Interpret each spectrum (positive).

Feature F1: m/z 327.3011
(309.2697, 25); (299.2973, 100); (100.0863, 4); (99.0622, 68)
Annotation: Best ion formula, uncertain: C19H39N2O2+. Elutes at 436 s.

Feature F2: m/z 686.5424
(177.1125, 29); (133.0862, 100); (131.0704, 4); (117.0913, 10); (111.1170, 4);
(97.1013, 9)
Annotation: Tentatively CCCCCCCCCCCCCCCOCCOCCOCCOCCOCCOCCOCCOCCOCCOCCO or a related isomer (C35H72O11, [M+NH4]+). Class: Organooxygen compounds. Confidence 0.52. Elutes at 437 s.
Annotated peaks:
97.1013 = C7H13+
111.1170 = C8H15+
117.0913 = C6H13O2+
131.0704 = C6H11O3+
133.0862 = C6H13O3+
177.1125 = C8H17O4+
Structure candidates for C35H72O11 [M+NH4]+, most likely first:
CCCCCCCCCCCCCCCOCCOCCOCCOCCOCCOCCOCCOCCOCCOCCO 0.32
other 0.68

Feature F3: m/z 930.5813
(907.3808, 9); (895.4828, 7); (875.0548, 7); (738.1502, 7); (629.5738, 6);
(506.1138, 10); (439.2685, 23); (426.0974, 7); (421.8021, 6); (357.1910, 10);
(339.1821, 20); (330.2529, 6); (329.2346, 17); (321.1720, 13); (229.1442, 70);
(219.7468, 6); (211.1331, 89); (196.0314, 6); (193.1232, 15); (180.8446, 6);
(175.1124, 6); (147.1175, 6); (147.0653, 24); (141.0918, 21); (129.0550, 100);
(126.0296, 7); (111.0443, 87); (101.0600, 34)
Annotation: Likely formula C48H80O16 ([M+NH4]+, ion C48H84NO16+). Confidence 0.73. Elutes at 415 s.
Annotated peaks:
101.0600 = C5H9O2+
111.0443 = C6H7O2+
129.0550 = C6H9O3+
141.0918 = C8H13O2+
147.0653 = C6H11O4+
147.1175 = C11H15+
175.1124 = C12H15O+
193.1232 = C12H17O2+
211.1331 = C12H19O3+
229.1442 = C12H21O4+
321.1720 = C21H23NO2+•
329.2346 = C21H31NO2+•
339.1821 = C18H27O6+
357.1910 = C18H29O7+
426.0974 = C25H16NO6+
439.2685 = C24H39O7+
506.1138 = C19H24NO15+
629.5738 = C38H77O6+

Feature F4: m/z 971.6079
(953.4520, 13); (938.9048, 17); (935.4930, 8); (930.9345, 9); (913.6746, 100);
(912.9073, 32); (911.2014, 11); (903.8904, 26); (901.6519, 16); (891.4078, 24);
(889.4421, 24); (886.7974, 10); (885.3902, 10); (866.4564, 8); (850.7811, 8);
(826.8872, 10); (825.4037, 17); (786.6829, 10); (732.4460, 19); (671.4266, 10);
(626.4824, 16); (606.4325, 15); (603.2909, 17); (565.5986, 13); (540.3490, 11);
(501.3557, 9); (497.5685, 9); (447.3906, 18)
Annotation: Best ion formula, uncertain: C50H87N2O16+. Another ion of the same compound would help confirm this. Some main peaks are unassigned, so the spectrum may be mixed. Elutes at 415 s.

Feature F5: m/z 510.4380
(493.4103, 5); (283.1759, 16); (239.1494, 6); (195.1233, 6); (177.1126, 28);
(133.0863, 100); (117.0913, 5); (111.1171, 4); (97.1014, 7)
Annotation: Tentatively CCCCCCCCCCCCCCCOCCOCCOCCOCCOCCOCCO or a related isomer (C27H56O7, [M+NH4]+). Class: Organooxygen compounds. Confidence 0.53. Elutes at 442 s.
Annotated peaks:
97.1014 = C7H13+
111.1171 = C8H15+
117.0913 = C6H13O2+
195.1233 = C8H19O5+
239.1494 = C10H23O6+
283.1759 = C12H27O7+
493.4103 = C27H57O7+ loss of NH3
Structure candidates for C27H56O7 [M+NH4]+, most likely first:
CCCCCCCCCCCCCCCOCCOCCOCCOCCOCCOCCO 0.27
other 0.73

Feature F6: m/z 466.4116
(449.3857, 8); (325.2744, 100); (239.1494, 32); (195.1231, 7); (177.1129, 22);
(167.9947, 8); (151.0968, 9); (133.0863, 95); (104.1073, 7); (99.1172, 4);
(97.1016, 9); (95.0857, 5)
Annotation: Likely formula C25H52O6 ([M+NH4]+, ion C25H56NO6+). Class: Organooxygen compounds. Confidence 0.89. Elutes at 443 s.
Annotated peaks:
95.0857 = C7H11+
97.1016 = C7H13+
99.1172 = C7H15+
151.0968 = C6H15O4+
195.1231 = C8H19O5+
239.1494 = C10H23O6+
449.3857 = C25H53O6+ loss of NH3
Structure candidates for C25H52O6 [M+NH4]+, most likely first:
CCCCCCCCCCCCCCCOCCOCCOCCOCCOCCO 0.55
other 0.45

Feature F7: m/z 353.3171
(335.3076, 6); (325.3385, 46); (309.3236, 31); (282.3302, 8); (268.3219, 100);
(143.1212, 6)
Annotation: Best ion formula, uncertain: C21H41N2O2+. A better scan would help confirm this. Some main peaks are unassigned, so the spectrum may be mixed. Elutes at 422 s.

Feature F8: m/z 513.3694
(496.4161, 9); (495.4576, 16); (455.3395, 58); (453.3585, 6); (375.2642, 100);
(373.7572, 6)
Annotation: Ranked ion formulas (unconfirmed): C31H49N2O4+ 0.13. Elutes at 430 s.

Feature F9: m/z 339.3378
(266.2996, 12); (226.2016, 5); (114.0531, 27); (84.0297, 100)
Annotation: Best ion formula, uncertain: C21H43N2O+. A better scan would help confirm this. Some main peaks are unassigned, so the spectrum may be mixed. Elutes at 417 s.

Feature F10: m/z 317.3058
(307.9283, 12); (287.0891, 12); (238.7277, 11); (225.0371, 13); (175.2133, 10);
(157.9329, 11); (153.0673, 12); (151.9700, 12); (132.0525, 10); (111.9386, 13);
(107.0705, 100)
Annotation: Best ion formula, uncertain: C19H41O3+. A better scan would help confirm this. Elutes at 434 s.

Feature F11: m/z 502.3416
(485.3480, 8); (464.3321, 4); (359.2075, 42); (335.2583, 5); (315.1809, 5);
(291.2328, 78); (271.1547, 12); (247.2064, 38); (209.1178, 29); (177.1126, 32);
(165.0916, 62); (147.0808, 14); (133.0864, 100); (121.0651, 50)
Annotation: Fragments with one fitting formula: 165.0916 C10H13O2+, 133.0864 C6H13O3+, 121.0651 C8H9O+. Often a marker: 133.0864 (polyethylene glycol unit); isomers are possible. Elutes at 439 s.

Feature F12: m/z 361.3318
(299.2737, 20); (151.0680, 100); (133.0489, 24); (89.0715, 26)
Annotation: Ion formula C21H45O4+; adduct and structure open. A better scan would help confirm this. Some main peaks are unassigned, so the spectrum may be mixed. Elutes at 436 s.

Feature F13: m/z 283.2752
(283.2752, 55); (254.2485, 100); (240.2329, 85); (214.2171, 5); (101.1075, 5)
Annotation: Likely formula C17H34N2O ([M+H]+, ion C17H35N2O+). Confidence 0.88. Elutes at 428 s.
Annotated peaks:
101.1075 = C5H13N2+ loss of C12H22O
214.2171 = C13H28NO+ loss of C4H7N
240.2329 = C15H30NO+ loss of C2H5N
254.2485 = C16H32NO+ loss of CH3N
283.2752 = C17H35N2O+ (precursor)
Structure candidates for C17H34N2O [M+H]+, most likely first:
1-(1,4-diazepan-1-yl)dodecan-1-one, CCCCCCCCCCCC(=O)N1CCCNCC1 0.10
N-methyl-N-pyrrolidin-3-yldodecanamide, CCCCCCCCCCCC(=O)N(C)C1CCNC1 0.04
other 0.86

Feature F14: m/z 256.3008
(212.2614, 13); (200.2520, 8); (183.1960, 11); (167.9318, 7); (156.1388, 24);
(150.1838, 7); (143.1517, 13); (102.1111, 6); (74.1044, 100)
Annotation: Best ion formula, uncertain: C17H38N+. Some main peaks are unassigned, so the spectrum may be mixed. Elutes at 415 s.

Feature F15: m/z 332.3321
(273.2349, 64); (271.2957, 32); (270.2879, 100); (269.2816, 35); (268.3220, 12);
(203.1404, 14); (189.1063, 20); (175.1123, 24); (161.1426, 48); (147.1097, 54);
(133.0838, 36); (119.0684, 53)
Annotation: Ion formula C23H42N+; adduct and structure open. A better scan would help confirm this. Some main peaks are unassigned, so the spectrum may be mixed. Elutes at 418 s.

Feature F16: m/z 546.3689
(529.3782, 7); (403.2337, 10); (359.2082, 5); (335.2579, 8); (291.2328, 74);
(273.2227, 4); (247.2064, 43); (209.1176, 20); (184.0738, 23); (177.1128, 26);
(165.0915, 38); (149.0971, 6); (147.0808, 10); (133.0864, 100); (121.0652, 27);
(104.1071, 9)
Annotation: Fragments with one fitting formula: 149.0971 C10H13O+, 133.0864 C6H13O3+, 121.0652 C8H9O+, 104.1071 C5H14NO+. Often a marker: 133.0864 (polyethylene glycol unit); isomers are possible. Elutes at 443 s.

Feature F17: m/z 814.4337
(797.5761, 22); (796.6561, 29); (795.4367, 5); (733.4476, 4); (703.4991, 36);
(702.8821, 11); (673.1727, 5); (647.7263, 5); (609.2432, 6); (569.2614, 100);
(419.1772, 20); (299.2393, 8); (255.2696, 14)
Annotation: Ion formula C51H60NO8+; adduct and structure open. A better scan would help confirm this. Elutes at 435 s.

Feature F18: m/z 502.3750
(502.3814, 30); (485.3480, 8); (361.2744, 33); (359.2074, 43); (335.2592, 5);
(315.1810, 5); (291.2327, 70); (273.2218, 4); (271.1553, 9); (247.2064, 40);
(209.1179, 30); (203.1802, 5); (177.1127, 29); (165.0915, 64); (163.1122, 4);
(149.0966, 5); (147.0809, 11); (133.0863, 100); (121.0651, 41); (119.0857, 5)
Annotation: Tentatively CCCCCCCCCc1ccc(OCCOCCOCCOCCOCCOCCO)cc1 or a related isomer (C27H48O7, [M+NH4]+). Confidence 0.51. Elutes at 413 s.
Annotated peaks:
119.0857 = C9H11+
121.0651 = C8H9O+
147.0809 = C10H11O+
149.0966 = C10H13O+
163.1122 = C11H15O+
165.0915 = C10H13O2+
203.1802 = C15H23+
209.1179 = C12H17O3+
247.2064 = C17H27O+
271.1553 = C14H23O5+
273.2218 = C19H29O+
315.1810 = C16H27O6+ loss of C11H25NO
359.2074 = C18H31O7+ loss of C9H21N
485.3480 = C27H49O7+ loss of NH3
Structure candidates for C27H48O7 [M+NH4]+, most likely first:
CCCCCCCCCc1ccc(OCCOCCOCCOCCOCCOCCO)cc1 0.21
CCCCCCC(C)(C)c1ccc(OCCOCCOCCOCCOCCOCCO)cc1 0.09
other 0.70

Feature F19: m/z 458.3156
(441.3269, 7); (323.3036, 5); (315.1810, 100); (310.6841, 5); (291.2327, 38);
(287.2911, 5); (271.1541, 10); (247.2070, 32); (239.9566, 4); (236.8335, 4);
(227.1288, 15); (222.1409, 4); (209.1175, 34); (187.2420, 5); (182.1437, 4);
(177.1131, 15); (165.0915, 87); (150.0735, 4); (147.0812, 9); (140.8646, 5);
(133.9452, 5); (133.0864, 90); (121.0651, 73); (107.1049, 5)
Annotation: Fragments with one fitting formula: 133.0864 C6H13O3+, 121.0651 C8H9O+. Often a marker: 133.0864 (polyethylene glycol unit); isomers are possible. Elutes at 436 s.

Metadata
Species: Homo sapiens
Acquired on: LTQ Orbitrap Velos
Sample metadata: strain: HEK293T; treatment: viral protein NSP5 C145A mutant plasmid; material: cells; time: 48 h
Project: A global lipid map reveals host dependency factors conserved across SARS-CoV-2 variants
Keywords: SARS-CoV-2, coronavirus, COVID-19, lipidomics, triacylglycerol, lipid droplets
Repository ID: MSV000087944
